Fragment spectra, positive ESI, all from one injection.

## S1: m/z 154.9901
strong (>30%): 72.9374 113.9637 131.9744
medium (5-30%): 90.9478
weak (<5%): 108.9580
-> Likely inorganic or metal-containing ion. Retention time: 4 s.

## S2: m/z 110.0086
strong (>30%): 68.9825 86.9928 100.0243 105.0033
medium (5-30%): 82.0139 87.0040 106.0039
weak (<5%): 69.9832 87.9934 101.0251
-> Probably not a sample metabolite as such: magnesium adduct ion, MgC3H4NO2+. Retention time: 14 s.

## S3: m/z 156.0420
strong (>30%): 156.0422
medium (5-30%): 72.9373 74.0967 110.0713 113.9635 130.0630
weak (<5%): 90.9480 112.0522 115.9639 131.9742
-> Likely inorganic or metal-containing ion. This scan alone may not settle the call. Retention time: 14 s.

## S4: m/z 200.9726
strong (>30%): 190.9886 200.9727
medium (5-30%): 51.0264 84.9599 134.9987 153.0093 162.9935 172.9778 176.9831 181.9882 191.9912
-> Probably not a sample metabolite as such: magnesium adduct ion, MgC8H3NO2S+. Retention time: 14 s.

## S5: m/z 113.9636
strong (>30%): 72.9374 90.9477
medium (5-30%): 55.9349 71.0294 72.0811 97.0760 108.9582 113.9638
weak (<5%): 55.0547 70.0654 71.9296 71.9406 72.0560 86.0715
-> Probably not a sample metabolite as such: iron adduct ion, FeC2H4NO+. Retention time: 15 s.

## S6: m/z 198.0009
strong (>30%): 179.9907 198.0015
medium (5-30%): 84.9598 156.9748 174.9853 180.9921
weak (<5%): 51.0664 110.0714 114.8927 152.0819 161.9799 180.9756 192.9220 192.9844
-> Neutral losses: H2O to 179.9907. Ion C5H5NNaO6+, likely [M+Na]+ of C5H5NO6; structure open. Retention time: 15 s.
Ranked candidates for C5H5NO6 [M+Na]+: N=C(C(=O)O)C(C(=O)O)C(=O)O (in silico), p=0.11; O=C1NC(=O)C(O)(O)C(O)=C1O (in silico), p=0.04; something else, p=0.85

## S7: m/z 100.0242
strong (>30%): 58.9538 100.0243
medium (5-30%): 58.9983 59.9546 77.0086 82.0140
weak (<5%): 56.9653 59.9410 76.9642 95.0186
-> Probably not a sample metabolite as such: magnesium adduct ion, MgC2H6NO2+. Retention time: 15 s.

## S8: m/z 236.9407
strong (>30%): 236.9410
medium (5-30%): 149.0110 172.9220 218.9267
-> Likely inorganic or metal-containing ion. This scan alone may not settle the call. Retention time: 15 s.

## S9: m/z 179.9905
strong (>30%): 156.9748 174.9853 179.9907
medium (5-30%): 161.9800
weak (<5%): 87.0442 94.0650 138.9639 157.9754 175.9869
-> Likely inorganic or metal-containing ion. Retention time: 17 s.

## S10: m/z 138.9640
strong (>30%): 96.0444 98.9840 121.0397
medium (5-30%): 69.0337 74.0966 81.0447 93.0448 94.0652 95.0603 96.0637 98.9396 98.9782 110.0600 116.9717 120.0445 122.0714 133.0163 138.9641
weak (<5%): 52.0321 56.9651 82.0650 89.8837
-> Formula: undetermined. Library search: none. Retention time: 17 s.

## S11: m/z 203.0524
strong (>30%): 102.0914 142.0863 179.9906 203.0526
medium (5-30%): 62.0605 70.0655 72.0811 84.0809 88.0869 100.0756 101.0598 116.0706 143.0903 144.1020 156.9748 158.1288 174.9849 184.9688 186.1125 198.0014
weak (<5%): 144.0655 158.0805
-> By mass alone: 101.0598 C5H9O2+. Formula: undetermined. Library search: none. Retention time: 17 s.

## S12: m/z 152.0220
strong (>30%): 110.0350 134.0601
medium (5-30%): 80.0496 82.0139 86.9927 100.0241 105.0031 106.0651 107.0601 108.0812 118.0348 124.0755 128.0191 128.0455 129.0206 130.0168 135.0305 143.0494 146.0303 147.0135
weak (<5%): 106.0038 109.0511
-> The ion is C4H7KN3O+. This ion alone may not settle the call. Retention time: 17 s.

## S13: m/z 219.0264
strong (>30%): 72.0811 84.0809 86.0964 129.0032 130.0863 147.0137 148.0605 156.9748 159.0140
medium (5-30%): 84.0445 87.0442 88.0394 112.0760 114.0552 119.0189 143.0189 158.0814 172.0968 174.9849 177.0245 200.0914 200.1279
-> By mass alone: 114.0552 C5H8NO2+, 88.0394 C3H6NO2+, 84.0445 C4H6NO+. Formula: undetermined. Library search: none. Retention time: 18 s.

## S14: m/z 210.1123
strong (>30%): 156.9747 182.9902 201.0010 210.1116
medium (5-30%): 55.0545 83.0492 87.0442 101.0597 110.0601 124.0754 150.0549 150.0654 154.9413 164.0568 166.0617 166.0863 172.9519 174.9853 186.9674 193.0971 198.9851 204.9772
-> Peaks explained: 166.0863 C9H12NO2+, 150.0549 C8H8NO2+, 110.0601 C6H8NO+, 87.0442 C4H7O2+. Best ion formula, uncertain: C11H16NO3+. Much of the strong signal is not assigned to this ion. Retention time: 18 s.

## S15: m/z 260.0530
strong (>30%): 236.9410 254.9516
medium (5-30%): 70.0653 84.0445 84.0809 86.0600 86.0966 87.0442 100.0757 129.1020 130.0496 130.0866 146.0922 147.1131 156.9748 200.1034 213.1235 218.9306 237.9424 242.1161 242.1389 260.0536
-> Best ion formula, uncertain: C8H15KNO6+. This ion alone may not settle the call. Much of the strong signal is not assigned to this ion. Retention time: 18 s.

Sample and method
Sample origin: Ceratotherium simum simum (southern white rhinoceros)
MS platform: Q Exactive
Method: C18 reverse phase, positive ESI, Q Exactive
Health: healthy
Sex: female
Latitude and longitude as deposited: 32.88 N, 117.23 W
Material: feces
Setting: zoo
Extract: methanol-water (1:1)
Data set: SD Zoo - Rhino fecal samples 2019
Tags: Rhino, fecal
Accession: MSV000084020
